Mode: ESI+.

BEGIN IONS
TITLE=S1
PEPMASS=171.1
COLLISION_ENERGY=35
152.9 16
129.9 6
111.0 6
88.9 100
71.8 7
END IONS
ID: Tentative composition C9H19N2O+. The call may need more than this one scan. RT = 3233 s

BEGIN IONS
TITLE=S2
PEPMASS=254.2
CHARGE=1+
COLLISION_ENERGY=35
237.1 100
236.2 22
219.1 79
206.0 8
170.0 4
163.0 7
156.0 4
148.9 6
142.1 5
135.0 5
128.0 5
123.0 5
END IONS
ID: Tentative composition C16H32NO+. The call may need more than this one scan. RT = 3241 s

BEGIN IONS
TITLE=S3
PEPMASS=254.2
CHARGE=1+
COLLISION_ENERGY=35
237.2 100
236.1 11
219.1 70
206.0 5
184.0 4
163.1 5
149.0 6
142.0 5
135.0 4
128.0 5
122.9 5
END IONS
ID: Tentative composition C16H32NO+. The call may need more than this one scan. RT = 3243 s

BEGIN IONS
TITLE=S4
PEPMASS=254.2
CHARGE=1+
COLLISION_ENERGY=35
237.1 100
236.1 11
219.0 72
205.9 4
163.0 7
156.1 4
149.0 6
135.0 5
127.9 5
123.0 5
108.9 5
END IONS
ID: Tentative composition C16H32NO+. The call may need more than this one scan. RT = 3244 s

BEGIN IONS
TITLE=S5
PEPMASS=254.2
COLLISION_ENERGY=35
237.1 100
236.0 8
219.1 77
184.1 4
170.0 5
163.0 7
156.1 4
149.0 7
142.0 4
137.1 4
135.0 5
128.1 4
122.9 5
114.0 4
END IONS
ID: Tentative composition C16H32NO+. The call may need more than this one scan. RT = 3246 s

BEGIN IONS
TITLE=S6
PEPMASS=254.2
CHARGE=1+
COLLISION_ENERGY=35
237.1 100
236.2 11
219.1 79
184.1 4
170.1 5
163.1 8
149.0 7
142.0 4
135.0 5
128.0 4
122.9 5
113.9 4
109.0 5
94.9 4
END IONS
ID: Tentative composition C16H32NO+. The call may need more than this one scan. RT = 3247 s

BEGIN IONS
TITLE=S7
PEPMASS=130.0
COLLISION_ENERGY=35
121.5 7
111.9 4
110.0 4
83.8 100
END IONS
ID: Tentative composition C5H8NO3+. The call may need more than this one scan. RT = 3250 s

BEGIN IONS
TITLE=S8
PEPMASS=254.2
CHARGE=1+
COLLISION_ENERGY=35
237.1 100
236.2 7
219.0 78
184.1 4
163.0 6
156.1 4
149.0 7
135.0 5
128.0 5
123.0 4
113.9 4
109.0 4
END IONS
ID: Tentative composition C16H32NO+. The call may need more than this one scan. RT = 3251 s

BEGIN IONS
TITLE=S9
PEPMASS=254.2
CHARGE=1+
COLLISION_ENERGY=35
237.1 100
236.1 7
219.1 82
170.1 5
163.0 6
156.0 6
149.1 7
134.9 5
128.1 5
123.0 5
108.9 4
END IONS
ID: Tentative composition C16H32NO+. The call may need more than this one scan. RT = 3253 s

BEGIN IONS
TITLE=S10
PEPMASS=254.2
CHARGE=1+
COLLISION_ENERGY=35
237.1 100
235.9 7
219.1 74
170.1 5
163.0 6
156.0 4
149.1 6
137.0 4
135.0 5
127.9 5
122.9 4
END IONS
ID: Tentative composition C16H32NO+. The call may need more than this one scan. RT = 3254 s

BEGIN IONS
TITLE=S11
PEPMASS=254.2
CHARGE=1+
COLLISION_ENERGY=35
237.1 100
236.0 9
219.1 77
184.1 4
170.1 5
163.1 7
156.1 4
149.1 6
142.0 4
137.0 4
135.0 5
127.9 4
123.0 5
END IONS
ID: Tentative composition C16H32NO+. The call may need more than this one scan. RT = 3256 s

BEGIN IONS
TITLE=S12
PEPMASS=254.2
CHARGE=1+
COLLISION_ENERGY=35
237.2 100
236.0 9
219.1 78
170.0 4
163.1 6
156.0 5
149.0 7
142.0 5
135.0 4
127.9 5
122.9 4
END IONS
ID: Tentative composition C16H32NO+. The call may need more than this one scan. RT = 3258 s

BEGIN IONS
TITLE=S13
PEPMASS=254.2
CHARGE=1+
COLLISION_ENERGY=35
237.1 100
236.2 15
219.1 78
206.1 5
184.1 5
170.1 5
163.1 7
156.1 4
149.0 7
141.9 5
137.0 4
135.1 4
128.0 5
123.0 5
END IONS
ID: Tentative composition C16H32NO+. The call may need more than this one scan. RT = 3261 s

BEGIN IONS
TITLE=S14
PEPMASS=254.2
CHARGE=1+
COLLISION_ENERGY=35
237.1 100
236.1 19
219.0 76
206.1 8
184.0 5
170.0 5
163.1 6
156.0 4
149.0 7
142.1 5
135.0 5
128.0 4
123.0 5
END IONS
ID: Tentative composition C16H32NO+. The call may need more than this one scan. RT = 3262 s

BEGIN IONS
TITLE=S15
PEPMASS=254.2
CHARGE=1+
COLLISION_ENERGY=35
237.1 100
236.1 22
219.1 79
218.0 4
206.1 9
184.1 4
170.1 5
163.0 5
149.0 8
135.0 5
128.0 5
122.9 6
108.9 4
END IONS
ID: Tentative composition C16H32NO+. The call may need more than this one scan. RT = 3264 s

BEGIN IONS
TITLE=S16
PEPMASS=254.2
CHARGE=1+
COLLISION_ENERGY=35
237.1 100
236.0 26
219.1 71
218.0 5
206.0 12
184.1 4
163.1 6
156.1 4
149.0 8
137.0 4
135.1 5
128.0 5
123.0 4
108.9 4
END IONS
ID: Tentative composition C16H32NO+. The call may need more than this one scan. RT = 3266 s

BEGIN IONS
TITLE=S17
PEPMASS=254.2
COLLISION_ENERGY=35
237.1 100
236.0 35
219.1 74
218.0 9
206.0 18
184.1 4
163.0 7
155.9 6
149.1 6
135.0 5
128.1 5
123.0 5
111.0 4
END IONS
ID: Tentative composition C16H32NO+. The call may need more than this one scan. RT = 3268 s

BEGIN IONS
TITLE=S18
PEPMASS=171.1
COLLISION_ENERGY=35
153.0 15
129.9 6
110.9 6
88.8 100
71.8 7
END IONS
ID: Tentative composition C9H19N2O+. The call may need more than this one scan. RT = 3272 s

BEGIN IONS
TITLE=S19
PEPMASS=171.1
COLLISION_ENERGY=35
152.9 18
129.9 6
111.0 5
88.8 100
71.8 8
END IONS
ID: Tentative composition C9H19N2O+. The call may need more than this one scan. RT = 3276 s

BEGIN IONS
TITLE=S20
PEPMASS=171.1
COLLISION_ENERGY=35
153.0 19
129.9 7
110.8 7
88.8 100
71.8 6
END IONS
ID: Tentative composition C9H19N2O+. The call may need more than this one scan. RT = 3278 s

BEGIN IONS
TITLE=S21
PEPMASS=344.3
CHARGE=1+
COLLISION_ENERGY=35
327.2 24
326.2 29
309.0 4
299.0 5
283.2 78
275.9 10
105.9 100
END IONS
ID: Tentative composition C20H42NO3+. The call may need more than this one scan. RT = 3300 s

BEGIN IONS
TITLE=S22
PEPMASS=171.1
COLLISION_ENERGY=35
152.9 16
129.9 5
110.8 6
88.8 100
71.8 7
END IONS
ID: Tentative composition C9H19N2O+. The call may need more than this one scan. RT = 3303 s

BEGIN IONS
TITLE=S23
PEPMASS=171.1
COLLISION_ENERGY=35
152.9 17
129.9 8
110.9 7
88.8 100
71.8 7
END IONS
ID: Tentative composition C9H19N2O+. The call may need more than this one scan. RT = 3331 s

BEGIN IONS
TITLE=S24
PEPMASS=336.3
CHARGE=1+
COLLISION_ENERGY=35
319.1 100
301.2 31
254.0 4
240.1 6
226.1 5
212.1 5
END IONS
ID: Tentative composition C22H42NO+. The call may need more than this one scan. RT = 3439 s

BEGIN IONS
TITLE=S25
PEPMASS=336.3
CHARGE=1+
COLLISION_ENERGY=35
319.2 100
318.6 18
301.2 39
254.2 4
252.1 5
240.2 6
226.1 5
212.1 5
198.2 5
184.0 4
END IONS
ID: Tentative composition C22H42NO+. The call may need more than this one scan. RT = 3441 s

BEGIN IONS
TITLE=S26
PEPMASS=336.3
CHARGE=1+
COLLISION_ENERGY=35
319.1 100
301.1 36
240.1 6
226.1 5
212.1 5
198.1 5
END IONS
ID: Tentative composition C22H42NO+. The call may need more than this one scan. RT = 3443 s

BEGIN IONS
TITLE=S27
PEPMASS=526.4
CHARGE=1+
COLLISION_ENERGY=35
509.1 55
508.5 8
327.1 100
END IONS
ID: Tentative composition C27H60NO8+. The call may need more than this one scan. RT = 3453 s

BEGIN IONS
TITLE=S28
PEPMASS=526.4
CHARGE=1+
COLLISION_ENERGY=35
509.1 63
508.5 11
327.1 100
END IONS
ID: Tentative composition C27H60NO8+. The call may need more than this one scan. RT = 3471 s

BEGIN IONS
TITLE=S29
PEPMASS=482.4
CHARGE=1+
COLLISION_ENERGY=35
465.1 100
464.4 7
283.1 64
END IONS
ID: Tentative composition C25H56NO7+. The call may need more than this one scan. RT = 3478 s

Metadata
Study organism: Solanum lycopersicum
MS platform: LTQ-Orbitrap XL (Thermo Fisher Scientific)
Sample metadata: organism: Solanum lycopersicum; dev stage: stage 2 fruit; isolate: KTP001; tissue: fruit
Dataset: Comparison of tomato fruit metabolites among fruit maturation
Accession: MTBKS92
